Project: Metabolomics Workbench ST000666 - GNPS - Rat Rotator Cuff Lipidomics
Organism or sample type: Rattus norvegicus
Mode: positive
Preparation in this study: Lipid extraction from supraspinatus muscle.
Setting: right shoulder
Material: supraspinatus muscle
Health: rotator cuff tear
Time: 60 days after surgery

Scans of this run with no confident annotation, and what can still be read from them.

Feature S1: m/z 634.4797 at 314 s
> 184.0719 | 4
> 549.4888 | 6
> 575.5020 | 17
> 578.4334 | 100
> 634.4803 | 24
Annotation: Ion formula probably C34H69NO7P+.

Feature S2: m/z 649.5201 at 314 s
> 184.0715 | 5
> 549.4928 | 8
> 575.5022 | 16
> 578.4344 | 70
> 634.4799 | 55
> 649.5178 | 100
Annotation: Ion formula probably C43H69O4+. This scan alone may not settle the call.

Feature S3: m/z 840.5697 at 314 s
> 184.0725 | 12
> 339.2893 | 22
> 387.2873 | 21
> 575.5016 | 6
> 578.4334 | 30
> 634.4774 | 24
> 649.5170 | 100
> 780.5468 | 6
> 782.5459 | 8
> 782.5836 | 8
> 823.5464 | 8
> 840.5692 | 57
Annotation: Ion formula probably C46H83NO10P+. Likely class: Glycerophospholipids. (p = 0.74).
Peak assignments: 184.0725 C5H15NO4P+; 339.2893 C21H39O3+; 387.2873 C25H39O3+; 575.5016 C37H67O4+; 578.4334 C34H61NO4P+; 634.4774 C34H69NO7P+; 823.5464 C46H80O10P+ loss of NH3; 840.5692 C46H83NO10P+ precursor

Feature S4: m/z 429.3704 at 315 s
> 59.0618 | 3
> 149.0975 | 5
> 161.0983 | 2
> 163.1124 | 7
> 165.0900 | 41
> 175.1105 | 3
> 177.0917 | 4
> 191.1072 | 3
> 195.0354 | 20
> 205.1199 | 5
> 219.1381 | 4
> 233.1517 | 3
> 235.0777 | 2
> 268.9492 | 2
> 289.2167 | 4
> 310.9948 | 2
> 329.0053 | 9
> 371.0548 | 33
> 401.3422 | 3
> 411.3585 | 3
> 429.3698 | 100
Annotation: C29H49O2+; most likely C29H48O2 as [M+H]+. No structure assigned.

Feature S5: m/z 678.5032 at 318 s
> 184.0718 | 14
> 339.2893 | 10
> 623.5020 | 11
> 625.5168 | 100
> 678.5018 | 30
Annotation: The ion is C36H73NO8P+. This scan alone may not settle the call. Much of the strong signal is not assigned to this ion.

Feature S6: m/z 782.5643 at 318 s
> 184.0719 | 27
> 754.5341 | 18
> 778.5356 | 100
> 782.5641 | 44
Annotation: Ion formula probably C44H81NO8P+. Much of the strong signal is not assigned to this ion.

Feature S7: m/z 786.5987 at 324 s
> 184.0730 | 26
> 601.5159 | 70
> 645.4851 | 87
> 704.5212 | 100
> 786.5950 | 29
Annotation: Ion formula probably C44H85NO8P+. Likely class: Glycerophospholipids. (p = 0.80).
Peak assignments: 184.0730 C5H15NO4P+; 601.5159 C39H69O4+; 645.4851 C36H70O7P+; 704.5212 C38H75NO8P+ loss of C6H10; 786.5950 C44H85NO8P+ precursor

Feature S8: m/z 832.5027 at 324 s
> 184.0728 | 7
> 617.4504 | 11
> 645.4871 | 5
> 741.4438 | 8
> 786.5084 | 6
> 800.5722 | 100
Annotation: Ion formula probably C44H76NNaO10P+. Another ion of the same compound would help confirm this. Much of the strong signal is not assigned to this ion.

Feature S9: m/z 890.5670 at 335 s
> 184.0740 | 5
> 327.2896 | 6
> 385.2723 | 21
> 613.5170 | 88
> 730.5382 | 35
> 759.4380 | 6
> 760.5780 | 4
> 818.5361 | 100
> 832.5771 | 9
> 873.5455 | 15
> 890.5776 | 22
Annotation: Ion formula probably C46H85NO13P+. This scan alone may not settle the call. (p = 0.84).
Peak assignments: 184.0740 C5H15NO4P+; 327.2896 C20H39O3+; 613.5170 C40H69O4+; 730.5382 C40H77NO8P+; 873.5455 C46H82O13P+ loss of NH3; 890.5776 C46H85NO13P+ precursor

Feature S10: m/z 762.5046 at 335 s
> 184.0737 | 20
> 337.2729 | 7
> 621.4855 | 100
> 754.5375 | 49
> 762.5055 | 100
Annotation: Ion formula probably C43H73NO8P+. This scan alone may not settle the call.

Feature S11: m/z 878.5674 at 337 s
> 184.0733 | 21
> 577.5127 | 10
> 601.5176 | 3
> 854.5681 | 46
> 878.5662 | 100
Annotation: Ion formula probably C52H81NO8P+.

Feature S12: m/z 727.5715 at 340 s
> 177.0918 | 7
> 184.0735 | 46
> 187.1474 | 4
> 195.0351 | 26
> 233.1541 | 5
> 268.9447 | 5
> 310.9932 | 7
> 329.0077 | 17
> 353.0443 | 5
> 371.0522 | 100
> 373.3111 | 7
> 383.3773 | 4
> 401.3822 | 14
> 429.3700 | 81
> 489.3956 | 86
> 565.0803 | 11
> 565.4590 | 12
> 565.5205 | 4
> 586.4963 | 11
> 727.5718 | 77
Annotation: Ion formula probably C41H80N2O6P+.

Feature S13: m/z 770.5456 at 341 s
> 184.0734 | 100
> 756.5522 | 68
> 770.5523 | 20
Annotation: A weak lead: PC O-38:8, C46H78NO7P, [M+H-H2O]+. (p = 0.53).
Peak assignments: 184.0734 C5H15NO4P+; 770.5523 C46H77NO6P+ precursor

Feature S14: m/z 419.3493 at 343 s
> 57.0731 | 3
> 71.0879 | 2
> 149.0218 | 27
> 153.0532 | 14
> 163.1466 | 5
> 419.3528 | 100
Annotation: Ion formula probably C27H47O3+. This scan alone may not settle the call.

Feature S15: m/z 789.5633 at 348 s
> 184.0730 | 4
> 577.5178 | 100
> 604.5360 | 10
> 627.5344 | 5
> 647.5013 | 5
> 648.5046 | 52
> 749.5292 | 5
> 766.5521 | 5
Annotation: Ion formula probably C43H82O10P+. Another ion of the same compound would help confirm this. (p = 0.52).
Peak assignments: 577.5178 C37H69O4+; 627.5344 C41H71O4+; 647.5013 C36H72O7P+; 749.5292 C40H78O10P+ loss of C3H4

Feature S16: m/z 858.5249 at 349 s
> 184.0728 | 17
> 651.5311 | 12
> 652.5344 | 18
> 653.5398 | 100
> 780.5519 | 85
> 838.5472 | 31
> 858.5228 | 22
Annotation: Ion formula probably C46H78NNaO10P+. Another ion of the same compound would help confirm this.

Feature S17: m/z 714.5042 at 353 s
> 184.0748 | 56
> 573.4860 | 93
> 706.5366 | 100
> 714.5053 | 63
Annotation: Ion formula probably C39H73NO8P+. Likely class: Glycerophospholipids. This scan alone may not settle the call. (p = 0.71).
Peak assignments: 184.0748 C12H10NO+; 573.4860 C37H65O4+; 714.5053 C39H73NO8P+ precursor

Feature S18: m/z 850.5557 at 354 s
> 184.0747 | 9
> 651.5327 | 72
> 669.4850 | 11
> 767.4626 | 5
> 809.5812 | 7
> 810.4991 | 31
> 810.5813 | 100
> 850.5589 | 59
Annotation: Ion formula probably C47H81NO10P+.

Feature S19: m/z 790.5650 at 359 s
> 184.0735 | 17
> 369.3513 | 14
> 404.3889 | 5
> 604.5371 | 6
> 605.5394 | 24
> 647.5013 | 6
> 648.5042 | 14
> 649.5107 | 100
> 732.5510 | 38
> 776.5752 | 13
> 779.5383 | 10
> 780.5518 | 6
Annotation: A weak lead: PC O-36:4, C44H82NO7P, [M+Na]+. Another ion of the same compound would help confirm this. (p = 0.55).
Peak assignments: 369.3513 C27H45+; 404.3889 C27H50NO+

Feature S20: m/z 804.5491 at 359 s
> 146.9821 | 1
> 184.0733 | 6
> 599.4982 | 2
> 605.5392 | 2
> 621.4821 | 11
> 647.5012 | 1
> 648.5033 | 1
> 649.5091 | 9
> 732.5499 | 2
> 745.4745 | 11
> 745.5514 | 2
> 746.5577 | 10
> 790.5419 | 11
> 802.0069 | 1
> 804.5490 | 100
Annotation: Ion formula probably C46H79NO8P+.

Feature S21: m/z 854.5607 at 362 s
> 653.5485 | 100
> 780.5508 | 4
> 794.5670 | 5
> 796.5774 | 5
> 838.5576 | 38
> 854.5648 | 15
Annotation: Ion formula probably C50H81NO8P+. This scan alone may not settle the call. (p = 0.70)

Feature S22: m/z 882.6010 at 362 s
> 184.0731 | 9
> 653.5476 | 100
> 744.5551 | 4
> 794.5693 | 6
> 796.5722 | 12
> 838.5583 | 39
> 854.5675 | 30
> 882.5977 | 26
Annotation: Ion formula probably C52H85NO8P+. This scan alone may not settle the call.
